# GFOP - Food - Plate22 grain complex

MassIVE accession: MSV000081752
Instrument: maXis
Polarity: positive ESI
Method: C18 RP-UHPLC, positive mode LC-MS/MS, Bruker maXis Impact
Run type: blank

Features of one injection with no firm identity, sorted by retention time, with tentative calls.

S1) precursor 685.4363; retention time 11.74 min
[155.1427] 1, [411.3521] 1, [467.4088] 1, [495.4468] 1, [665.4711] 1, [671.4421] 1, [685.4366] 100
Best ion formula, uncertain: C37H67O7P2+. This scan alone may not settle the call. Estimated probability 0.74.

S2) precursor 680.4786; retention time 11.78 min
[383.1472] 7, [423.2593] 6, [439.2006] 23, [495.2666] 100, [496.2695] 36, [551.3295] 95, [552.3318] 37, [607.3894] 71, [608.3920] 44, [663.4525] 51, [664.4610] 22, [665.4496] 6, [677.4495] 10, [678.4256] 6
Assigned ions: 663.4525 C42H64O4P+, 607.3894 C38H56O4P+, 551.3295 C34H48O4P+, 495.2666 C30H40O4P+. Likely Tris(2,4-di-tert-butylphenyl)phosphate, CC(C)(C)c1ccc(OP(=O)(Oc2ccc(C(C)(C)C)cc2C(C)(C)C)Oc2ccc(C(C)(C)C)cc2C(C)(C)C)c(C(C)(C)C)c1 (C42H63O4P, [M+NH4]+). Estimated probability 0.80.
Possible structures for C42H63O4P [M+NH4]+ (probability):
- Tris(2,4-di-tert-butylphenyl)phosphate, CC(C)(C)c1ccc(OP(=O)(Oc2ccc(C(C)(C)C)cc2C(C)(C)C)Oc2ccc(C(C)(C)C)cc2C(C)(C)C)c(C(C)(C)C)c1: 0.80
- none of these: 0.20

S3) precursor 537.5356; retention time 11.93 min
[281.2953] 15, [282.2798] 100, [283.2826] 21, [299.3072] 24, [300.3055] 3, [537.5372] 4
Peaks explained: 299.3072 C18H39N2O+, 282.2798 C18H36NO+. Tentatively N-[2-(hexadecanoylamino)ethyl]hexadecanamide, CCCCCCCCCCCCCCCC(=O)NCCNC(=O)CCCCCCCCCCCCCCC or a related isomer (C34H68N2O2, [M+H]+). Estimated probability 0.68.
Possible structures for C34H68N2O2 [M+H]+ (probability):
- N-[2-(hexadecanoylamino)ethyl]hexadecanamide, CCCCCCCCCCCCCCCC(=O)NCCNC(=O)CCCCCCCCCCCCCCC: 0.68
- none of these: 0.32

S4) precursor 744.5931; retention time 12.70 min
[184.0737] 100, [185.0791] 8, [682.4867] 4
Tentatively the lipid PC O-34:2 (C42H82NO7P, [M+H]+). Estimated probability 0.53.

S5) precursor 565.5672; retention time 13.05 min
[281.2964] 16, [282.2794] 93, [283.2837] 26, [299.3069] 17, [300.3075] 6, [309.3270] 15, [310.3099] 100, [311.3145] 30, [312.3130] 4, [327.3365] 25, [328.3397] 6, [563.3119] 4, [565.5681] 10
Fragment formulas: 327.3365 C20H43N2O+, 310.3099 C20H40NO+, 282.2794 C18H36NO+. [M+H]+ of C36H72N2O2; probably N-[2-(hexadecanoylamino)ethyl]octadecanamide, CCCCCCCCCCCCCCCCCC(=O)NCCNC(=O)CCCCCCCCCCCCCCC or a near isomer. Class: Fatty Acyls. Estimated probability 0.73.
Possible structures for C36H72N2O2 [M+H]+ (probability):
- N-[2-(hexadecanoylamino)ethyl]octadecanamide, CCCCCCCCCCCCCCCCCC(=O)NCCNC(=O)CCCCCCCCCCCCCCC: 0.73
- none of these: 0.27

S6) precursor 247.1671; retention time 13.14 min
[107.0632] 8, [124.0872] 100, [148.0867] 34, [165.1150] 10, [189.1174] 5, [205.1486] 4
Main product ions: 148.0867 C8H10N3+, 124.0872 C6H10N3+. Best ion formula, uncertain: C12H19N6+. Estimated probability 0.74.

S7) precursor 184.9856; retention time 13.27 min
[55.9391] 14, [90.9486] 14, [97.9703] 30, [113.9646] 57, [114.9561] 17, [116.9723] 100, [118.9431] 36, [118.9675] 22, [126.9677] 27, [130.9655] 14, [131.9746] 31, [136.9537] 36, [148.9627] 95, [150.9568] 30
Reads as inorganic or metal-containing ion. Estimated probability 0.80.

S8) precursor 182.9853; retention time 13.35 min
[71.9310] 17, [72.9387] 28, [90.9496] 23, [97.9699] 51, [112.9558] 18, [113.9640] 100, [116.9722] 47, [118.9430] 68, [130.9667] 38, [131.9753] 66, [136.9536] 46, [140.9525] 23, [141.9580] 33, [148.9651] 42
Reads as inorganic or metal-containing ion. Estimated probability 0.80.
